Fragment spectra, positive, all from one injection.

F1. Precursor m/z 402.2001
56.9090(3) 70.0655(7)(C4H8N+) 72.0440(4)(C3H6NO+) 72.0810(16)(C4H10N+) 86.0964(8)(C5H12N+)
86.1136(3) 138.0089(3) 168.0668(4) 299.7214(4) 334.6800(4)
376.3215(4) 384.1895(14)(C19H27N3NaO4+ (H2O lost)) 402.2000(100)(C19H29N3NaO5+ precursor)
Call: Tentatively Thr-Ile-Phe, CCC(C)C(NC(=O)C(N)C(C)O)C(=O)NC(Cc1ccccc1)C(=O)O or a related isomer (C19H29N3O5, [M+Na]+). This ion alone may not settle the call. Elutes at 2.7 min.

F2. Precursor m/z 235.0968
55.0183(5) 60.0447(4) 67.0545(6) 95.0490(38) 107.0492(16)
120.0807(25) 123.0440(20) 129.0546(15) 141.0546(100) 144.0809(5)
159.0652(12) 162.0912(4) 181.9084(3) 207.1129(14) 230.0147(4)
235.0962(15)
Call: Candidate ion formulas, none certain: C13H15O4+, score 0.74. Top candidate: [M+H]+ of C13H14O4. Under C13H15O4+: fragment formulas: 159.0652 C7H11O4+, 141.0546 C7H9O3+, 129.0546 C6H9O3+, 123.0440 C7H7O2+, 107.0492 C7H7O+, 95.0490 C6H7O+, 67.0545 C5H7+, 55.0183 C3H3O+. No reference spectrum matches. Elutes at 3.0 min.

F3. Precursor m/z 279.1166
56.0499(23)(C3H6N+) 61.0111(17)(C2H5S+) 63.9146(3) 70.0655(16)(C4H8N+) 80.0267(3)
80.9479(4) 86.0961(5)(C5H12N+) 87.0057(4) 90.0830(4) 104.0528(84)(C4H10NS+)
105.0698(24)(C8H9+) 120.0807(100)(C8H10N+) 130.0647(30)(C9H8N+) 132.0809(36)(C9H10N+) 158.0966(16)(C11H12N+)
206.0997(65)(C12H16NS+ (C2H3NO2 lost)) 251.1205(33)(C13H19N2OS+ (CO lost))
Call: Ion formula probably C14H19N2O2S+. Likely class: Carboxylic acids and derivatives. Elutes at 3.0 min.

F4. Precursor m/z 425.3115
72.0811(42)(C4H10N+) 86.0965(80)(C5H12N+) 171.1487(5)(C9H19N2O+) 185.1645(4) 199.1804(79)(C11H23N2O+)
200.1835(4) 213.1601(10)(C11H21N2O2+) 227.1755(100)(C12H23N2O2+) 227.1967(5) 262.2242(3)
281.2227(4)(C16H29N2O2+) 326.2425(19)(C17H32N3O3+ (C5H9NO lost))
Call: Ion formula probably C22H41N4O4+. Elutes at 3.8 min.

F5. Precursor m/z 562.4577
52.9804(3) 65.9385(3) 72.0811(8)(C4H10N+) 100.0756(87)(C5H10NO+) 125.9796(4)
171.1491(7)(C9H19N2O+) 191.0837(4) 202.7982(4) 205.7950(4) 431.3491(5)
473.5064(4) 562.4567(100)(C33H60N3O4+ precursor)
Call: Likely N-acetyl-spermidine-CDCA, CC(=O)NCCCCNCCCNC(=O)CCC(C)C1CCC2C3C(O)CC4CC(O)CCC4(C)C3CCC12C or a close isomer (C33H59N3O4, [M+H]+). Likely class: Steroids and steroid derivatives. Elutes at 4.1 min.
Chance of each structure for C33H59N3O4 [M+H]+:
  CC(=O)NCCCCNCCCNC(=O)CCC(C)C1CCC2C3CCC4CC(O)CCC4(C)C3CC(O)C12C (22%)
  CC(=O)NCCCCNCCCNC(=O)CCC(C)C1CCC2C3CC(O)C4CC(O)CCC4(C)C3CCC12C (19%)
  N-acetyl-spermidine-CDCA, CC(=O)NCCCCNCCCNC(=O)CCC(C)C1CCC2C3C(O)CC4CC(O)CCC4(C)C3CCC12C (16%)
  none of these (43%)

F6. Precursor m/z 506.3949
72.0810(5)(C4H10N+) 98.0600(34)(C5H8NO+) 115.0865(100)(C5H11N2O+) 121.1009(5)(C9H13+) 133.1010(5)(C10H13+)
135.1165(13)(C10H15+) 147.1169(5)(C11H15+) 149.1323(11)(C11H17+) 161.1324(14)(C12H17+) 175.1482(12)(C13H19+)
197.1285(18)(C10H17N2O2+) 201.1640(11)(C15H21+) 215.1793(11)(C16H23+) 321.2573(5) 339.2670(6)
427.3677(36)(C28H47N2O+ (CH5NO3 lost)) 453.3473(95)(C29H45N2O2+ (2 H2O + NH3 lost)) 453.4077(5) 454.3517(19) 471.3586(48)(C29H47N2O3+ (H2O + NH3 lost))
472.3599(6) 506.3990(10)(C29H52N3O4+ precursor)
Call: Ion formula C29H52N3O4+; adduct and structure open. Likely class: Steroids and steroid derivatives. Elutes at 4.5 min.
Chance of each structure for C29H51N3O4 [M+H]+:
  CC(CCC(=O)NCCCCNC(N)=O)C1CCC2C3CC(O)C4CC(O)CCC4(C)C3CCC12C (7%)
  CC(CCC(=O)NCCCCNC(N)=O)C1CCC2C3CCC4CC(O)CCC4(C)C3CC(O)C12C (5%)
  none of these (88%)

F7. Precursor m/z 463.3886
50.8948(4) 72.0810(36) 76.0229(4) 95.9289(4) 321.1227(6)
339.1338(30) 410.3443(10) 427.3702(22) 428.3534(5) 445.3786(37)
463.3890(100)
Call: Likely formula C28H50N2O3 ([M+H]+, ion C28H51N2O3+). Elutes at 4.5 min.

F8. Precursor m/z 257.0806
103.0541(4)(C8H7+) 112.8492(2) 131.0492(39)(C9H7O+) 140.0682(25) 153.0182(63)(C7H5O4+)
161.1326(3) 257.0807(100)(C15H13O4+ precursor)
Call: Likely formula C15H12O4 ([M+H]+, ion C15H13O4+). Elutes at 5.1 min.
Chance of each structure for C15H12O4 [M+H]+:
  O=C1CC(=C2C=CCC=C2)Oc2cc(O)cc(O)c21 (in silico) (10%)
  Pinocembrin chalcone, O=C(C=Cc1ccccc1)c1c(O)cc(O)cc1O (7%)
  none of these (83%)

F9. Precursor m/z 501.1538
65.9329(6) 107.0491(100)(C7H7O+) 123.0446(8)(C7H7O2+) 128.1068(15) 145.1336(87)
151.0386(10)(C8H7O3+) 165.0190(7)(C8H5O4+) 177.0185(12)(C9H5O4+) 195.0291(32)(C9H7O5+) 200.2153(6)
267.0664(8) 271.0602(16)(C15H11O5+) 301.0710(7)(C16H13O6+) 313.0702(35)(C17H13O6+) 335.2734(8)
395.1142(15) 407.1123(15)(C23H19O7+ (C6H6O lost)) 408.8960(8) 483.3950(38)
Call: Likely formula C29H24O8 ([M+H]+, ion C29H25O8+). A better scan would help confirm this. Elutes at 5.3 min.
Chance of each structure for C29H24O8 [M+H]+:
  gericudranin D, O=C1c2c(O)c(Cc3ccc(O)cc3)c(O)c(Cc3ccc(O)cc3)c2OC(c2ccc(O)cc2)C1O (12%)
  none of these (88%)

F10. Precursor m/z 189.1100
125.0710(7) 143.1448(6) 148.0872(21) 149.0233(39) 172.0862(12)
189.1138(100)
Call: No confident formula. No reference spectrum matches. Elutes at 8.1 min.

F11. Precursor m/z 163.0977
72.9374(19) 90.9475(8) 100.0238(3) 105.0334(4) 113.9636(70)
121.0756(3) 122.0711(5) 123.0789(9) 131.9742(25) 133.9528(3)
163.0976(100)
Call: Ion formula probably C8H11N4+. This spectrum alone may not be enough to confirm it. Elutes at 8.3 min.

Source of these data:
Sample origin: Rattus norvegicus
Instrument: Q Exactive
This injection: setting: site NY; material: cecum; extract: 50% MeOH; method: C18 reverse phase, positive mode, Q Exactive
Project: CMI - SEED - Cecum Metabolomics
